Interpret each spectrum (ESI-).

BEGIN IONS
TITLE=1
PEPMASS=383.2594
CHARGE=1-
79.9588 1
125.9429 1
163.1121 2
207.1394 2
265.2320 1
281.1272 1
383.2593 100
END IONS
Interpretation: Best ion formula, uncertain: C25H35O3-. It comes off at 23.7 min. Energy setting: 21.5.

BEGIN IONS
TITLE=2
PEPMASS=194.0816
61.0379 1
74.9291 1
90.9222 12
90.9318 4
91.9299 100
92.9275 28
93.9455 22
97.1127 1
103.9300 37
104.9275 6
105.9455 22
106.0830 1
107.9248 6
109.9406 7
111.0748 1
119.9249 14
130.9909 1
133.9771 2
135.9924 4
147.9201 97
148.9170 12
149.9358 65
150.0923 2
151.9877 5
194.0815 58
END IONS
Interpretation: Likely inorganic or metal-containing ion. The spectrum may be mixed. It comes off at 23.7 min. Energy setting: 21.5.

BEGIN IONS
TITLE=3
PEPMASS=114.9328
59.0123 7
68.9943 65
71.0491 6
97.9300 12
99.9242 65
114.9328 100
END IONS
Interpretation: Likely inorganic or metal-containing ion. A better scan would help confirm this. The spectrum may be mixed. It comes off at 23.7 min. Energy setting: 21.5.

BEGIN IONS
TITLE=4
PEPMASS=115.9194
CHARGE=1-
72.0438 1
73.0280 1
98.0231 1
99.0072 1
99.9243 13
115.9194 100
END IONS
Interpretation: Likely inorganic or metal-containing ion. It comes off at 23.7 min. Energy setting: 21.5.

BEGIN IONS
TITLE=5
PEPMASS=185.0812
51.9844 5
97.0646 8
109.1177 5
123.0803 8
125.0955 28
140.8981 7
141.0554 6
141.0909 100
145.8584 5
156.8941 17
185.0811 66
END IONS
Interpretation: Losses from the precursor: CO2 to 141.0909. It comes off at 23.7 min. Energy setting: 21.5.

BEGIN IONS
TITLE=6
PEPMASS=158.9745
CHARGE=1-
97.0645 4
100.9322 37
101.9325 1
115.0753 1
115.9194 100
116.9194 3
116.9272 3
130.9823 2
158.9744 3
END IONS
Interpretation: Likely inorganic or metal-containing ion. It comes off at 23.7 min. Energy setting: 21.5.

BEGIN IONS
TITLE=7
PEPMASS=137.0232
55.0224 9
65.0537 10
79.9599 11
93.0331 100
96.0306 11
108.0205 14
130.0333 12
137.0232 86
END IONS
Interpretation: Likely inorganic or metal-containing ion. A better scan would help confirm this. It comes off at 23.7 min. Energy setting: 21.5.

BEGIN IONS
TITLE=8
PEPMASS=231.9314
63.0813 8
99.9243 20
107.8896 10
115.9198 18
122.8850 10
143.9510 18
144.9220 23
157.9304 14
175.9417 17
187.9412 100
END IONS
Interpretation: Likely inorganic or metal-containing ion. It comes off at 23.7 min. Energy setting: 21.5.

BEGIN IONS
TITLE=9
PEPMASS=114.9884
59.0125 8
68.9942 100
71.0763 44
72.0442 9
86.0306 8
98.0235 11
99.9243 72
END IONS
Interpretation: Likely inorganic or metal-containing ion. A better scan would help confirm this. The spectrum may be mixed. It comes off at 23.7 min. Energy setting: 21.5.

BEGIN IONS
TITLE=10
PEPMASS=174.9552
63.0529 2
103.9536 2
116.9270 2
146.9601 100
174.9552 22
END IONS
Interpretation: Likely inorganic or metal-containing ion. It comes off at 23.7 min. Energy setting: 21.5.

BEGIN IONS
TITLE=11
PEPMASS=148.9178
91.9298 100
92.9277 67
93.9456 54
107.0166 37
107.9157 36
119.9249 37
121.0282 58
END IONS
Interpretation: Likely inorganic or metal-containing ion. A better scan would help confirm this. The spectrum may be mixed. It comes off at 23.7 min. Energy setting: 21.5.

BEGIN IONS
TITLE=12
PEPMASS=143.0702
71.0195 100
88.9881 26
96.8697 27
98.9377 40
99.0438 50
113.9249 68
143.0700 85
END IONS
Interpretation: Likely inorganic or metal-containing ion. A better scan would help confirm this. It comes off at 23.7 min. Energy setting: 21.5.

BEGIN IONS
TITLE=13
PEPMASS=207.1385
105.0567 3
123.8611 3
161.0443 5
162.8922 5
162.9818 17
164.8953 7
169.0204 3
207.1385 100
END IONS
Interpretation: Likely inorganic or metal-containing ion. The spectrum may be mixed. It comes off at 23.7 min. Energy setting: 21.5.

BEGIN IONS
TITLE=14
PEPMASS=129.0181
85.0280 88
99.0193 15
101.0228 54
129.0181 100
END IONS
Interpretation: Likely inorganic or metal-containing ion. A better scan would help confirm this. The spectrum may be mixed. It comes off at 23.7 min. Energy setting: 21.5.

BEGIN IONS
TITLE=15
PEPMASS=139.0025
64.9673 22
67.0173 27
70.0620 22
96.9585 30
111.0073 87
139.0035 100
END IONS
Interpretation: Likely inorganic or metal-containing ion. A better scan would help confirm this. It comes off at 23.7 min. Energy setting: 21.5.

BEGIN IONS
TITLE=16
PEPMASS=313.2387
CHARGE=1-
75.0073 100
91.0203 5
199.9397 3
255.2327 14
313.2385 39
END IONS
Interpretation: Ion C18H33O4-, likely [M-H]- of C18H34O4; structure open. It comes off at 23.7 min. Energy setting: 21.5.

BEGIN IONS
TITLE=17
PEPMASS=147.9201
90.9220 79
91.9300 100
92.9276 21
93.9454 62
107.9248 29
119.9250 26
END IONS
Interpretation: Likely inorganic or metal-containing ion. It comes off at 23.7 min. Energy setting: 21.5.

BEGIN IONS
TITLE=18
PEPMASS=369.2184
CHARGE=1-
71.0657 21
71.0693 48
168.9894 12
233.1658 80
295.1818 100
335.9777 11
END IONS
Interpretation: Best ion formula, uncertain: C22H29N2O3-. A better scan would help confirm this. It comes off at 23.7 min. Energy setting: 21.5.

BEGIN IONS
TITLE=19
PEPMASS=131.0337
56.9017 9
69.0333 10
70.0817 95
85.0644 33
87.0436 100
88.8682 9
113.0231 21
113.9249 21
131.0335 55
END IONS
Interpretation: Losses from the precursor: H2O to 113.0231, CO2 to 87.0436. It comes off at 23.7 min. Energy setting: 21.5.

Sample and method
Sample origin: Solanum lycopersicum
MS platform: Thermo Q Exactive Plus Orbitrap
Method: C30 reversed phase, negative mode
Extract: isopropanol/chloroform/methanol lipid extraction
Treatment: control (no waterlogging)
Material: roots
Strain: Moneymaker
Run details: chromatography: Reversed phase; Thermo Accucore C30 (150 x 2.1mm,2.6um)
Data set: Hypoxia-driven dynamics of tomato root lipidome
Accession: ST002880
